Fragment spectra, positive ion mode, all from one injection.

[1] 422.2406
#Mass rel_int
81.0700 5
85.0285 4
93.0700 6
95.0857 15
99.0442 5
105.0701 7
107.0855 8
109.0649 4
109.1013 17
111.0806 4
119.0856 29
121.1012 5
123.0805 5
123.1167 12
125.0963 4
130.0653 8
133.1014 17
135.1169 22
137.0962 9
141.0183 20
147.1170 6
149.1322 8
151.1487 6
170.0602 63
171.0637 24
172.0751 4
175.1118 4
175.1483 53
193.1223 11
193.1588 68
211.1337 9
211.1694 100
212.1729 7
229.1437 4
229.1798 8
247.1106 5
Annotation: Best ion formula, uncertain: C19H36NO9+. Another ion of the same compound would help confirm this. Confidence 0.87. Retention 146 s.
Annotated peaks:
  229.1798: C13H25O3+
  229.1437: C12H21O4+
  211.1694: C13H23O2+
  211.1337: C12H19O3+
  193.1588: C13H21O+
  193.1223: C12H17O2+
  175.1483: C13H19+
  175.1118: C12H15O+
  170.0602: C11H8NO+
  151.1487: C11H19+
  149.1322: C11H17+
  147.1170: C11H15+
  141.0183: C6H5O4+
  137.0962: C9H13O+
  135.1169: C10H15+
  133.1014: C10H13+
  123.1167: C9H15+
  123.0805: C8H11O+
  121.1012: C9H13+
  119.0856: C9H11+
  111.0806: C7H11O+
  109.1013: C8H13+
  107.0855: C8H11+
  105.0701: C8H9+
  99.0442: C5H7O2+
  95.0857: C7H11+
  93.0700: C7H9+
  81.0700: C6H9+

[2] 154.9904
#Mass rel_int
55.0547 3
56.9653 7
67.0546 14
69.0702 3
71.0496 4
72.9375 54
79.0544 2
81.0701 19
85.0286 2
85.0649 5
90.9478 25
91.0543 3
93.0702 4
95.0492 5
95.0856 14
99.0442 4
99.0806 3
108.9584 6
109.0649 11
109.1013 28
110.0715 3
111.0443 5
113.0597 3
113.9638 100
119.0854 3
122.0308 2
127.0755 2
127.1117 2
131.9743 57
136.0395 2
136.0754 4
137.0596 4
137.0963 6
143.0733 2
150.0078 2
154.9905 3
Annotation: Probably not a sample metabolite as such: iron adduct ion, FeC4H7N2O+. Confidence 0.95. Retention 147 s.

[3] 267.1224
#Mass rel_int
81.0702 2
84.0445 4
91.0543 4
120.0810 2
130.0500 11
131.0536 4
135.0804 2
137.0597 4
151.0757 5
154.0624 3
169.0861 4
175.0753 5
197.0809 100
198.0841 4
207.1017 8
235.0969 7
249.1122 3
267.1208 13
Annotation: [M+H]+ of C14H18O5; best candidate, uncertain: COC1=C(OC)C(=O)C(CCC(C)C=O)=C(C)C1=O. Confidence 0.60. Retention 148 s.
Annotated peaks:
  267.1208: precursor
  235.0969: C13H15O4+ (loss of CH4O)
  207.1017: C12H15O3+ (loss of C2H4O2)
  197.0809: C10H13O4+ (loss of C4H6O)
  175.0753: C11H11O2+ (loss of C3H8O3)
  151.0757: C9H11O2+
Chance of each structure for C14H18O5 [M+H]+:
  COC1=C(OC)C(=O)C(CCC(C)C=O)=C(C)C1=O 0.60
  other 0.40

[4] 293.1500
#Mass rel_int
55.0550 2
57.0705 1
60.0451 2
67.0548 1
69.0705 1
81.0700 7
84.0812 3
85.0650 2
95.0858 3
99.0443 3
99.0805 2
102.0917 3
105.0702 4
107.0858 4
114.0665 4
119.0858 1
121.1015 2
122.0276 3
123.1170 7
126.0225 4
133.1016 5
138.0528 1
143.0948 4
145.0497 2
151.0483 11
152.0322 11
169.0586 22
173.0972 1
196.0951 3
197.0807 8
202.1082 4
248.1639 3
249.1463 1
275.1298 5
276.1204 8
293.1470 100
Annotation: Low-mass fragments fit 133.1016 C10H13+, 123.1170 C9H15+, 121.1015 C9H13+, 119.0858 C9H11+, 107.0858 C8H11+, 105.0702 C8H9+, 102.0917 C5H12NO+, 99.0443 C5H7O2+, 95.0858 C7H11+, 85.0650 C5H9O+, 84.0812 C5H10N+, 81.0700 C6H9+, 69.0705 C5H9+, 67.0548 C5H7+, 60.0451 C2H6NO+, 57.0705 C4H9+, 55.0550 C4H7+. Retention 148 s.

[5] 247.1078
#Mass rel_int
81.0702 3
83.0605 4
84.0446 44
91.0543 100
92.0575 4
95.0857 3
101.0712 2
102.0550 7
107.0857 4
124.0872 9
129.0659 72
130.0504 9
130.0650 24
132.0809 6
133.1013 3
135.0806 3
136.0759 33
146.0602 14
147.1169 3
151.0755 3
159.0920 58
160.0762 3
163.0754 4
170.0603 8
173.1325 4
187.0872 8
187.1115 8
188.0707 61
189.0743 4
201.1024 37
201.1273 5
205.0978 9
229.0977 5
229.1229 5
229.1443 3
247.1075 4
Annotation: [M+H]+ of C13H14N2O3; a weak lead is N-Acetyltryptophan, CC(=O)NC(Cc1c[nH]c2ccccc12)C(=O)O or something close to it. Confidence 0.59. Retention 149 s.
Annotated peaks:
  247.1075: precursor
  229.0977: C13H13N2O2+ (loss of H2O)
  205.0978: C11H13N2O2+ (loss of C2H2O)
  201.1024: C12H13N2O+ (loss of CH2O2)
  188.0707: C11H10NO2+ (loss of C2H5NO)
  187.0872: C11H11N2O+ (loss of C2H4O2)
  170.0603: C11H8NO+ (loss of C2H7NO2)
  159.0920: C10H11N2+ (loss of C3H4O3)
  146.0602: C9H8NO+
  136.0759: C8H10NO+
  132.0809: C9H10N+
  130.0650: C9H8N+
  130.0504: C5H8NO3+
  129.0659: C5H9N2O2+
  102.0550: C4H8NO2+
  91.0543: C7H7+
  84.0446: C4H6NO+

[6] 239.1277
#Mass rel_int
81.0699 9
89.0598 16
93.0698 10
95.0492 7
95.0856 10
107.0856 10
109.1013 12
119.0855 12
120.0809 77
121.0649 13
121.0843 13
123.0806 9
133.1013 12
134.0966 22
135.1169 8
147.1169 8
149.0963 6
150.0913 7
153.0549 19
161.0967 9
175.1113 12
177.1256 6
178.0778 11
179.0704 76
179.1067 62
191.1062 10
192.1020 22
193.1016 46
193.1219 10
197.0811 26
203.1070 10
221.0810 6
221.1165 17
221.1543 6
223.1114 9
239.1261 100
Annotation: Precursor loses H2O to 221.1165, C3H6 to 197.0811, C2H4O2 to 179.1067, CH2O2 + H2O to 175.1113. Low-mass fragments fit 153.0549 C8H9O3+, 149.0963 C10H13O+, 147.1169 C11H15+, 135.1169 C10H15+, 134.0966 C9H12N+, 133.1013 C10H13+, 123.0806 C8H11O+, 120.0809 C8H10N+, 119.0855 C9H11+, 109.1013 C8H13+, 107.0856 C8H11+, 95.0856 C7H11+, 93.0698 C7H9+, 89.0598 C4H9O2+, 81.0699 C6H9+. Often a marker: 120.0809 (phenylalanine immonium), 89.0598 (polyethylene glycol unit); isomers are possible. Retention 149 s.

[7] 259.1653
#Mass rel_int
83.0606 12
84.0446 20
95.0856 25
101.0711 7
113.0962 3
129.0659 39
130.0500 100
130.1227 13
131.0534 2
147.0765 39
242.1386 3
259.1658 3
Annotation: [M+H]+ of C12H22N2O4; a weak lead is 4-methylhexanoylglutamine, CCC(C)CCC(=O)NC(CCC(N)=O)C(=O)O or something close to it. Likely class: Carboxylic acids and derivatives. Confidence 0.53. Retention 150 s.
Annotated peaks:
  259.1658: precursor
  147.0765: C5H11N2O3+
  130.1227: C7H16NO+
  130.0500: C5H8NO3+
  129.0659: C5H9N2O2+
  101.0711: C4H9N2O+
  95.0856: C7H11+
  84.0446: C4H6NO+
  83.0606: C4H7N2+
Chance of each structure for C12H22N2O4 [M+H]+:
  Gln-C7:0, CCCCCCC(=O)NC(CCC(N)=O)C(=O)O 0.30
  4-methylhexanoylglutamine, CCC(C)CCC(=O)NC(CCC(N)=O)C(=O)O 0.14
  CC(C)CCCC(=O)NC(CCC(N)=O)C(=O)O (in silico) 0.04
  other 0.52

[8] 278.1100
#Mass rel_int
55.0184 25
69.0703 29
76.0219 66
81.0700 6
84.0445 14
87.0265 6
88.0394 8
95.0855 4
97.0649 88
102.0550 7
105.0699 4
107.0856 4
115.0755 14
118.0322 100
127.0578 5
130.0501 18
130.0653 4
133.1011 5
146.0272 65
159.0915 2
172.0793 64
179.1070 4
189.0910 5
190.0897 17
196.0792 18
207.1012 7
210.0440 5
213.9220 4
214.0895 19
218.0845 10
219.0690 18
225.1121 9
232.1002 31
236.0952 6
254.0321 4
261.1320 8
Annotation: Low-mass fragments fit 130.0501 C5H8NO3+, 102.0550 C4H8NO2+, 88.0394 C3H6NO2+, 84.0445 C4H6NO+, 81.0700 C6H9+, 69.0703 C5H9+, 55.0184 C3H3O+. Retention 150 s.

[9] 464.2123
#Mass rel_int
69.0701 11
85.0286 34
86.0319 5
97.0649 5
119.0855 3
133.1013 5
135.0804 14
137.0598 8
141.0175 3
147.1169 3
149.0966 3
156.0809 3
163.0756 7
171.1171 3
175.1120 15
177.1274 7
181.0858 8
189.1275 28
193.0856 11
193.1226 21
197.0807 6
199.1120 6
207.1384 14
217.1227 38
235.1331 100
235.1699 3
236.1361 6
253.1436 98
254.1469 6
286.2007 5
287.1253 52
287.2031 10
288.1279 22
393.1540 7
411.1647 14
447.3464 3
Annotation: Low-mass fragments fit 133.1013 C10H13+, 85.0286 C4H5O2+, 69.0701 C5H9+. Retention 150 s.

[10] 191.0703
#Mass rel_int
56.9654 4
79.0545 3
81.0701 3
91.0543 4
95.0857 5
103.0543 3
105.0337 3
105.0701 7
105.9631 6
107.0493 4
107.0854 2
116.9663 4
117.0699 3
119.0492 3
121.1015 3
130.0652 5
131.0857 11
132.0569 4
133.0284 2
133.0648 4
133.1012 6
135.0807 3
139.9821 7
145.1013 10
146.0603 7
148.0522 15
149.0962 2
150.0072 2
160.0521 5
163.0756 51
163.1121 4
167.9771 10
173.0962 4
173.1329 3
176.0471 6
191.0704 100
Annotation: [M+H-H2O]+ of C11H12O4; a weak lead is 3,4-Dimethoxycinnamic acid, COc1ccc(C=CC(=O)O)cc1OC or something close to it. Confidence 0.62. Retention 150 s.
Annotated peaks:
  191.0704: precursor
  176.0471: C10H8O3+•
  163.0756: C10H11O2+ (loss of CO)
  160.0521: C10H8O2+•
  148.0522: C9H8O2+•
  135.0807: C9H11O+ (loss of C2O2)
  133.0648: C9H9O+ (loss of C2H2O2)
  133.0284: C8H5O2+ (loss of C3H6O)
  119.0492: C8H7O+ (loss of C3H4O2)
  117.0699: C9H9+ (loss of C2H2O3)
  107.0854: C8H11+ (loss of C3O3)
  107.0493: C7H7O+ (loss of C4H4O2)
  105.0701: C8H9+ (loss of C3H2O3)
  105.0337: C7H5O+ (loss of C4H6O2)
  103.0543: C8H7+ (loss of C3H4O3)
  91.0543: C7H7+
  79.0545: C6H7+
Chance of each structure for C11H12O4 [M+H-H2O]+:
  3,4-Dimethoxycinnamic acid, COc1ccc(C=CC(=O)O)cc1OC 0.43
  3,5-Dimethoxycinnamic acid, COc1cc(C=CC(=O)O)cc(OC)c1 0.03
  other 0.54

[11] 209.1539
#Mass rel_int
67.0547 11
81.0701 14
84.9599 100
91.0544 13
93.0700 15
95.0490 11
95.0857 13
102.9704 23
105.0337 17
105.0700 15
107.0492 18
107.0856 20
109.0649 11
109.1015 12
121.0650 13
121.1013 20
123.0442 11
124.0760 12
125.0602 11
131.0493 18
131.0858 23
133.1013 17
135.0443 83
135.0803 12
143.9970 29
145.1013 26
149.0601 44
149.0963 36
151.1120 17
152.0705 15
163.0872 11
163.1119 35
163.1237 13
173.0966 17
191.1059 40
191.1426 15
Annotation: The ion is C13H21O2+. Confidence 0.99. Retention 151 s.
Annotated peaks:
  191.1426: C13H19O+ (loss of H2O)
  163.1119: C11H15O+ (loss of C2H6O)
  151.1120: C10H15O+ (loss of C3H6O)
  149.0963: C10H13O+ (loss of C3H8O)
  145.1013: C11H13+ (loss of C2H8O2)
  135.0803: C9H11O+ (loss of C4H10O)
  133.1013: C10H13+ (loss of C3H8O2)
  131.0858: C10H11+ (loss of C3H10O2)
  125.0602: C7H9O2+ (loss of C6H12)
  123.0442: C7H7O2+ (loss of C6H14)
  121.1013: C9H13+ (loss of C4H8O2)
  121.0650: C8H9O+ (loss of C5H12O)
  109.1015: C8H13+
  109.0649: C7H9O+
  107.0856: C8H11+
  107.0492: C7H7O+
  105.0700: C8H9+
  105.0337: C7H5O+
  95.0857: C7H11+
  95.0490: C6H7O+
  93.0700: C7H9+
  91.0544: C7H7+
  81.0701: C6H9+
  67.0547: C5H7+

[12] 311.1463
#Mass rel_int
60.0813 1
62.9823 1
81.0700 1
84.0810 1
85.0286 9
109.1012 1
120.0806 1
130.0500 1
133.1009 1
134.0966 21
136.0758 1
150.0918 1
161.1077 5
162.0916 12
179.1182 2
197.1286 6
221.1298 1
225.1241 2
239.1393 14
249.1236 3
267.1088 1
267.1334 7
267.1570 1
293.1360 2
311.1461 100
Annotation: Best ion formula, uncertain: C14H24NaO6+. A better scan would help confirm this. Retention 151 s.

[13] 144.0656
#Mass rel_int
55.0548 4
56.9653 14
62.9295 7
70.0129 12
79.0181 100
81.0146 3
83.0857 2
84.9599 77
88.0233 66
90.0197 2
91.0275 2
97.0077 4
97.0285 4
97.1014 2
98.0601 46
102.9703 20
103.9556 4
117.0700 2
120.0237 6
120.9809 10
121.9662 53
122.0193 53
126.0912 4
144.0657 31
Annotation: Likely formula C6H9NO3 ([M+H]+, ion C6H10NO3+). Some main peaks are unassigned, so the spectrum may be mixed. Retention 152 s.

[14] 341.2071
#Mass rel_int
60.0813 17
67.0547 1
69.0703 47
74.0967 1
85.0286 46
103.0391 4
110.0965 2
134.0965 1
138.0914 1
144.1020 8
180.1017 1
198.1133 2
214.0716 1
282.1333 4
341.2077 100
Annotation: Best ion formula, uncertain: C17H29N2O5+. A better scan would help confirm this. Confidence 0.72. Retention 152 s.
Annotated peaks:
  341.2077: precursor
  282.1333: C14H20NO5+ (loss of C3H9N)
  198.1133: C10H16NO3+
  144.1020: C7H14NO2+
  103.0391: C4H7O3+
  85.0286: C4H5O2+
  69.0703: C5H9+
  60.0813: C3H10N+

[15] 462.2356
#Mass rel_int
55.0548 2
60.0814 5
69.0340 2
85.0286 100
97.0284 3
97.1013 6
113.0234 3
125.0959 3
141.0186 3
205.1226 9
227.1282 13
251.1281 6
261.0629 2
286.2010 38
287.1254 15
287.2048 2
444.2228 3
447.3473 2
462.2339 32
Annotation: Likely formula C21H35NO10 ([M+H]+, ion C21H36NO10+). Likely class: Fatty Acyls. Confidence 0.85. Retention 153 s.
Annotated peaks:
  462.2339: precursor
  286.2010: C15H28NO4+
  251.1281: C14H19O4+
  227.1282: C12H19O4+
  205.1226: C13H17O2+
  97.1013: C7H13+
  85.0286: C4H5O2+
  60.0814: C3H10N+

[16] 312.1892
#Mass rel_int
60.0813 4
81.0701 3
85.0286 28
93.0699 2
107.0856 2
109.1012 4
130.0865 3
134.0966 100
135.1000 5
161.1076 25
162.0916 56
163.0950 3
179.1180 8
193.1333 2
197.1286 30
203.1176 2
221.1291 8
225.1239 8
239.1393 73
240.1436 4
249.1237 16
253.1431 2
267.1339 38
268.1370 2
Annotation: Low-mass fragments fit 85.0286 C4H5O2+. Often a marker: 85.0286 (the acylcarnitine marker); isomers are possible. Retention 153 s.

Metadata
Species: Homo sapiens
Instrument: Q Exactive
Clinical group: healthy
Method: C18 positive ESI, Q Exactive
Material: urine
Extract: methanol
Project: Amerindians UrbanizationGradient
